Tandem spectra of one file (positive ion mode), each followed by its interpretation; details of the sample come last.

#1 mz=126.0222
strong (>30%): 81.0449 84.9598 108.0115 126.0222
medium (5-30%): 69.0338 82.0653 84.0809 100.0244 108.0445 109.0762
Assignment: Tentatively Taurine, NCCS(=O)(=O)O (C2H7NO3S, [M+H]+). Retention time: 0.3 min.

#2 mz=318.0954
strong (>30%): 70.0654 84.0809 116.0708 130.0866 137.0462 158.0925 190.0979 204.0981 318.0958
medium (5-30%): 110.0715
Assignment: Fragments with one fitting formula: 158.0925 C6H12N3O2+, 137.0462 C5H5N4O+, 130.0866 C6H12NO2+, 116.0708 C5H10NO2+, 110.0715 C5H8N3+, 84.0809 C5H10N+, 70.0654 C4H8N+. No formula scored well. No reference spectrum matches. Retention time: 0.3 min.

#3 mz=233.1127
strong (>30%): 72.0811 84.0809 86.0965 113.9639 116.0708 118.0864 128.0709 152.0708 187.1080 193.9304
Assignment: Ion formula probably C9H17N2O5+. Class: Carboxylic acids and derivatives. (p = 0.80). Retention time: 0.4 min.
Peak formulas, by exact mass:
  72.0811 C4H10N+
  84.0809 C5H10N+
  86.0965 C5H12N+
  116.0708 C5H10NO2+
  118.0864 C5H12NO2+
  128.0709 C6H10NO2+
  152.0708 C8H10NO2+ loss of CH7NO3
  187.1080 C8H15N2O3+ loss of CH2O2

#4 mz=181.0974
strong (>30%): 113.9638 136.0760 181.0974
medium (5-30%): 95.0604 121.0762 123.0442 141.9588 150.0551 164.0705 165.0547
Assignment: Ion formula probably C9H13N2O2+. Retention time: 0.4 min.

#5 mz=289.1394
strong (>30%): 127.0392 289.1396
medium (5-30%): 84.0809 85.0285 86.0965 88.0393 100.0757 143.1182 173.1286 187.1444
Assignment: Ion formula probably C12H21N2O6+. (p = 0.77). Retention time: 0.5 min.
Peak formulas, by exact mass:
  84.0809 C5H10N+
  85.0285 C4H5O2+
  86.0965 C5H12N+
  88.0393 C3H6NO2+
  100.0757 C5H10NO+
  127.0392 C6H7O3+
  143.1182 C7H15N2O+
  173.1286 C8H17N2O2+
  187.1444 C9H19N2O2+
  289.1396 precursor

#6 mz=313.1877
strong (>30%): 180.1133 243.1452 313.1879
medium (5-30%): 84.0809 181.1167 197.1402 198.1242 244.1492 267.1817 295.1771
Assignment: C14H25N4O4+; most likely C14H24N4O4 as [M+H]+. No structure assigned. (p = 0.74). Retention time: 0.5 min.
Peak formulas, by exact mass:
  84.0809 C5H10N+
  180.1133 C9H14N3O+
  197.1402 C9H17N4O+
  198.1242 C9H16N3O2+
  243.1452 C10H19N4O3+ loss of C4H6O
  267.1817 C13H23N4O2+ loss of CH2O2
  295.1771 C14H23N4O3+ loss of H2O
  313.1879 precursor

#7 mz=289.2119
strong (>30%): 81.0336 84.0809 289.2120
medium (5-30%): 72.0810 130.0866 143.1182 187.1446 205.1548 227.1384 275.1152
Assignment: Ion formula probably C14H29N2O4+. (p = 0.55). Retention time: 0.9 min.
Peak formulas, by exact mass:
  72.0810 C4H10N+
  81.0336 C5H5O+
  84.0809 C5H10N+
  130.0866 C6H12NO2+
  143.1182 C7H15N2O+
  187.1446 C9H19N2O2+
  205.1548 C9H21N2O3+ loss of C5H8O
  227.1384 C11H19N2O3+ loss of C3H10O
  289.2120 precursor

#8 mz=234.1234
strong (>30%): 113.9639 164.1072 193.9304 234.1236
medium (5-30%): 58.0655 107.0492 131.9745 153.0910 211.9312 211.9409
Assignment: Ion formula probably C12H16N3O2+. This spectrum alone may not be enough to confirm it. Some main peaks are unassigned, so the spectrum may be mixed. Retention time: 1.2 min.

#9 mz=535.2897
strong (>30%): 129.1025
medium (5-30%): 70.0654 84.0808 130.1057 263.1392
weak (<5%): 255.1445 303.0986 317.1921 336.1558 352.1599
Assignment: Fragments with one fitting formula: 129.1025 C6H13N2O+, 84.0808 C5H10N+, 70.0654 C4H8N+. No formula scored well. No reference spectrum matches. Retention time: 1.2 min.

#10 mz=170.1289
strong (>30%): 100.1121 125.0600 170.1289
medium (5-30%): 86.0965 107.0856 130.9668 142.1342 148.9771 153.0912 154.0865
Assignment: Ion formula probably C8H16N3O+. This spectrum alone may not be enough to confirm it. (p = 0.84). Retention time: 1.3 min.
Peak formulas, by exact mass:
  86.0965 C5H12N+ loss of C3H4N2O
  100.1121 C6H14N+ loss of C2H2N2O
  142.1342 C7H16N3+ loss of CO
  170.1289 precursor
Possible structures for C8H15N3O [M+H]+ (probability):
  2-amino-4-pentyl-1,4-dihydroimidazol-5-one, CCCCCC1N=C(N)NC1=O (0.35)
  2-amino-4-methyl-4-(2-methylpropyl)-1H-imidazol-5-one, CC(C)CC1(C)N=C(N)NC1=O (0.03)
  none of these (0.62)

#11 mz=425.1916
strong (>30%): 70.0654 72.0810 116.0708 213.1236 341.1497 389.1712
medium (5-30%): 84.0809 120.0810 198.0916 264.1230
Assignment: C20H29N2O8+; most likely C20H28N2O8 as [M+H]+. No structure assigned. Class: Carboxylic acids and derivatives. (p = 0.86). Retention time: 2.4 min.
Peak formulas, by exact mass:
  70.0654 C4H8N+
  72.0810 C4H10N+
  84.0809 C5H10N+
  116.0708 C5H10NO2+
  120.0810 C8H10N+
  198.0916 C13H12NO+
  213.1236 C10H17N2O3+
  264.1230 C14H18NO4+
  341.1497 C19H21N2O4+ loss of CH8O4
  389.1712 C20H25N2O6+ loss of 2 H2O
Possible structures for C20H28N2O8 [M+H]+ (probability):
  O=C(CNC(Cc1ccccc1)C(=O)N1CCCC1C(=O)O)C(O)C(O)C(O)CO (in silico) (0.12)
  O=C(O)C1CCCN1C(=O)C(Cc1ccccc1)NCC1(O)OC(CO)C(O)C1O (in silico) (0.04)
  none of these (0.84)

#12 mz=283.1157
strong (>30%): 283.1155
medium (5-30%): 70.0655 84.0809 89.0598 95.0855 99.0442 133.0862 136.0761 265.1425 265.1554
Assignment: Fragments with one fitting formula: 136.0761 C8H10NO+, 133.0862 C6H13O3+, 99.0442 C5H7O2+, 95.0855 C7H11+, 89.0598 C4H9O2+, 84.0809 C5H10N+, 70.0655 C4H8N+. No formula scored well. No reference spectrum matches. Retention time: 2.6 min.

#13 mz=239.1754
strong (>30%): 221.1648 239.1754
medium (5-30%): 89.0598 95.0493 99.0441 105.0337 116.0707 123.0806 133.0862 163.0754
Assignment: Ion formula probably C13H23N2O2+. (p = 0.55). Retention time: 2.7 min.
Peak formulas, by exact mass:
  95.0493 C6H7O+
  99.0441 C5H7O2+
  105.0337 C7H5O+
  116.0707 C5H10NO2+
  123.0806 C8H11O+
  221.1648 C13H21N2O+ loss of H2O
  239.1754 precursor

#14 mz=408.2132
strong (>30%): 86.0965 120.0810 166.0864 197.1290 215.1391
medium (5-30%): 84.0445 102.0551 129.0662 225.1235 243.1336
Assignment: [M+H]+ of C20H29N3O6; a weak lead is Glu-Ile-Phe, CCC(C)C(NC(=O)C(N)CCC(=O)O)C(=O)NC(Cc1ccccc1)C(=O)O or something close to it. Class: Polypeptides. (p = 0.53). Retention time: 2.8 min.
Peak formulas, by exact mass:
  84.0445 C4H6NO+
  86.0965 C5H12N+
  102.0551 C4H8NO2+
  120.0810 C8H10N+
  129.0662 C5H9N2O2+
  166.0864 C9H12NO2+
  197.1290 C10H17N2O2+
  215.1391 C10H19N2O3+
  225.1235 C11H17N2O3+
  243.1336 C11H19N2O4+
Possible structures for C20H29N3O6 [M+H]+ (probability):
  Glu-Leu-Phe, CC(C)CC(NC(=O)C(N)CCC(=O)O)C(=O)NC(Cc1ccccc1)C(=O)O (0.30)
  Glu-Ile-Phe, CCC(C)C(NC(=O)C(N)CCC(=O)O)C(=O)NC(Cc1ccccc1)C(=O)O (0.28)
  none of these (0.42)

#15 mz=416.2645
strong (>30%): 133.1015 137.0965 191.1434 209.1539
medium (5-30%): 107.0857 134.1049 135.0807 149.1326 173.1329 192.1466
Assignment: C21H38NO7+; most likely C21H34O7 as [M+NH4]+. No structure assigned. (p = 0.71). Retention time: 2.9 min.
Peak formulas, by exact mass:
  107.0857 C8H11+
  133.1015 C10H13+
  135.0807 C9H11O+
  137.0965 C9H13O+
  149.1326 C11H17+
  173.1329 C13H17+
  191.1434 C13H19O+
  209.1539 C13H21O2+

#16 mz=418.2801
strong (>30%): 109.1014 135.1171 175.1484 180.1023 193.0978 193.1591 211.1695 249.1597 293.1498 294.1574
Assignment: The ion is C21H40NO7+. A better scan would help confirm this. (p = 0.92). Retention time: 3.0 min.
Peak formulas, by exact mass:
  109.1014 C8H13+
  135.1171 C10H15+
  175.1484 C13H19+
  180.1023 C10H14NO2+
  193.1591 C13H21O+
  211.1695 C13H23O2+

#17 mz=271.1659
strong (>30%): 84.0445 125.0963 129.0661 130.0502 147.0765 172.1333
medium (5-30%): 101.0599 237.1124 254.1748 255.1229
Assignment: Ion formula probably C13H23N2O4+. Class: Carboxylic acids and derivatives. (p = 0.79). Retention time: 3.0 min.
Peak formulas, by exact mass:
  84.0445 C4H6NO+
  101.0599 C5H9O2+
  125.0963 C8H13O+
  129.0661 C5H9N2O2+
  130.0502 C5H8NO3+
  147.0765 C5H11N2O3+
  172.1333 C9H18NO2+ loss of C4H5NO2

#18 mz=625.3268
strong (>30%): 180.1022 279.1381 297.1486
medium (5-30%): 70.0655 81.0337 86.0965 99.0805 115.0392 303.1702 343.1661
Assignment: Fragments with one fitting formula: 115.0392 C5H7O3+, 99.0805 C6H11O+, 86.0965 C5H12N+, 81.0337 C5H5O+, 70.0655 C4H8N+. Ranked ion formulas (unconfirmed): C38H45N2O6+, score 0.22. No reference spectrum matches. Retention time: 3.1 min.

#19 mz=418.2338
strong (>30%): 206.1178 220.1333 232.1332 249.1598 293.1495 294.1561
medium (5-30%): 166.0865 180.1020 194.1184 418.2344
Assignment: Ion formula probably C22H32N3O5+. (p = 0.56). Retention time: 3.1 min.
Peak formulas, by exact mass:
  166.0865 C9H12NO2+
  180.1020 C10H14NO2+
  194.1184 C11H16NO2+
  206.1178 C12H16NO2+
  220.1333 C13H18NO2+
  232.1332 C14H18NO2+
  249.1598 C14H21N2O2+
  293.1495 C15H21N2O4+
  418.2344 precursor

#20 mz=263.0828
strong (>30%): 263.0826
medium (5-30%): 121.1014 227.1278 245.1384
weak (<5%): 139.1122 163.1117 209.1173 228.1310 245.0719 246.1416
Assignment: Precursor loses H2O to 245.0719. Fragments with one fitting formula: 163.1117 C11H15O+, 121.1014 C9H13+. No formula scored well. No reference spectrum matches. Retention time: 3.1 min.

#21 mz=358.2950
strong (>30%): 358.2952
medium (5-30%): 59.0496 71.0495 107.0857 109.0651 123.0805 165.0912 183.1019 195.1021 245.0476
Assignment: Ranked ion formulas (unconfirmed): C20H40NO4+, score 0.89. Under C20H40NO4+: assigned ions: 195.1021 C11H15O3+, 183.1019 C10H15O3+, 165.0912 C10H13O2+, 123.0805 C8H11O+, 109.0651 C7H9O+, 107.0857 C8H11+, 71.0495 C4H7O+, 59.0496 C3H7O+. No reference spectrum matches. Retention time: 3.3 min.

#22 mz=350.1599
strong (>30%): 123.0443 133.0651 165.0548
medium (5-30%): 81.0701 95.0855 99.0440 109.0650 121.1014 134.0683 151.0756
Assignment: C18H24NO6+; most likely C18H20O6 as [M+NH4]+. No structure assigned. (p = 0.85). Retention time: 3.4 min.
Peak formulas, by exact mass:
  81.0701 C6H9+
  95.0855 C7H11+
  99.0440 C5H7O2+
  109.0650 C7H9O+
  121.1014 C9H13+
  123.0443 C7H7O2+
  133.0651 C9H9O+
  151.0756 C9H11O2+
  165.0548 C9H9O3+

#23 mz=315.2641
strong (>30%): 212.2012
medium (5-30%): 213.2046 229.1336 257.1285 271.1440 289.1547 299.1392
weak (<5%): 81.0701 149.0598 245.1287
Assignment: Tentatively 2-[3-(decanoylamino)propyl-dimethylazaniumyl]acetate, CCCCCCCCCC(=O)NCCC[N+](C)(C)CC(=O)[O-] (C17H34N2O3, [M+H]+). (p = 0.70). Retention time: 3.8 min.
Peak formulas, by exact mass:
  149.0598 C9H9O2+
  212.2012 C13H26NO+
Possible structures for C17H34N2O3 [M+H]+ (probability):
  2-[3-(decanoylamino)propyl-dimethylazaniumyl]acetate, CCCCCCCCCC(=O)NCCC[N+](C)(C)CC(=O)[O-] (0.70)
  none of these (0.30)

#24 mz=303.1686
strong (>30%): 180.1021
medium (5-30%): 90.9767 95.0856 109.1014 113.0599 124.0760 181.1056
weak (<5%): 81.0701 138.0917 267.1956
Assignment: Fragments with one fitting formula: 124.0760 C7H10NO+, 113.0599 C6H9O2+, 109.1014 C8H13+, 95.0856 C7H11+. No formula scored well. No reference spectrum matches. Retention time: 4.5 min.

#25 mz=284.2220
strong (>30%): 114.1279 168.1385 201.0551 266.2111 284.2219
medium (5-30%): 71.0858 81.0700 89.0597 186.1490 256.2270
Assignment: The ion is C16H30NO3+. (p = 0.99). Retention time: 4.7 min.
Peak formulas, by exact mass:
  71.0858 C5H11+
  81.0700 C6H9+
  114.1279 C7H16N+
  168.1385 C10H18NO+
  186.1490 C10H20NO2+ loss of C6H10O
  256.2270 C15H30NO2+ loss of CO
  266.2111 C16H28NO2+ loss of H2O
  284.2219 precursor

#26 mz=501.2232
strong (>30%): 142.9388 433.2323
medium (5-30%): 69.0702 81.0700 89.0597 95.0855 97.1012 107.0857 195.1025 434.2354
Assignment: Fragments with one fitting formula: 107.0857 C8H11+, 97.1012 C7H13+, 95.0855 C7H11+, 89.0597 C4H9O2+, 81.0700 C6H9+, 69.0702 C5H9+. No formula scored well. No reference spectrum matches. Retention time: 4.8 min.

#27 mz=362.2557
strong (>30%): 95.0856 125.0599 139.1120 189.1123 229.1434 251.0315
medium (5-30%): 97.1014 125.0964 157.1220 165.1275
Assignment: Fragments with one fitting formula: 157.1220 C9H17O2+, 139.1120 C9H15O+, 125.0964 C8H13O+, 125.0599 C7H9O2+, 97.1014 C7H13+, 95.0856 C7H11+. No formula scored well. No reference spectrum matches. Retention time: 4.8 min.

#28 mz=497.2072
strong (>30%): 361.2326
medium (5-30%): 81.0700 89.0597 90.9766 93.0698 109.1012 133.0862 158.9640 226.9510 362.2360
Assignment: Fragments with one fitting formula: 133.0862 C6H13O3+, 109.1012 C8H13+, 93.0698 C7H9+, 89.0597 C4H9O2+, 81.0700 C6H9+. No formula scored well. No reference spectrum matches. Retention time: 5.1 min.

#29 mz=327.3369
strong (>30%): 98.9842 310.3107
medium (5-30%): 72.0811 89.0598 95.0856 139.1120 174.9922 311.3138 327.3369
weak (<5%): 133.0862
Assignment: Precursor loses NH3 to 310.3107. Fragments with one fitting formula: 95.0856 C7H11+, 89.0598 C4H9O2+, 72.0811 C4H10N+. No formula scored well. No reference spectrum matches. Retention time: 5.2 min.

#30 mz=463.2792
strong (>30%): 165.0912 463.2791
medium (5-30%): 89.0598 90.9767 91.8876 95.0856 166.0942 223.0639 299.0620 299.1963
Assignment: Fragments with one fitting formula: 95.0856 C7H11+, 89.0598 C4H9O2+. No formula scored well. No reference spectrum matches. Retention time: 6.5 min.

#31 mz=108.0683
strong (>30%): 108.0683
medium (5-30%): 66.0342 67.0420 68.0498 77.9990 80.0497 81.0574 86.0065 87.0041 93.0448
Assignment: Precursor loses HCN to 81.0574. Fragments with one fitting formula: 93.0448 C5H5N2+, 80.0497 C5H6N+, 68.0498 C4H6N+, 66.0342 C4H4N+. No formula scored well. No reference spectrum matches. Retention time: 6.7 min.

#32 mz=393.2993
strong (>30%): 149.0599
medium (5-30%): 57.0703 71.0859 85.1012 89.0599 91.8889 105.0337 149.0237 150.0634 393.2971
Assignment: Ranked ion formulas (unconfirmed): C24H41O4+, score 0.54. Top candidate: [M+H]+ of C24H40O4. Under C24H41O4+: main product ions: 149.0599 C9H9O2+, 149.0237 C8H5O3+, 105.0337 C7H5O+, 85.1012 C6H13+, 71.0859 C5H11+, 57.0703 C4H9+. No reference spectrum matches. Retention time: 7.4 min.

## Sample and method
Species: Homo sapiens
Mass spectrometer: Q Exactive
Study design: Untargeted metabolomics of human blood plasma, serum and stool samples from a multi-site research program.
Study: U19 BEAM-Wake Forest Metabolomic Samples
Keywords: Serum, Plasma, Fecal
MassIVE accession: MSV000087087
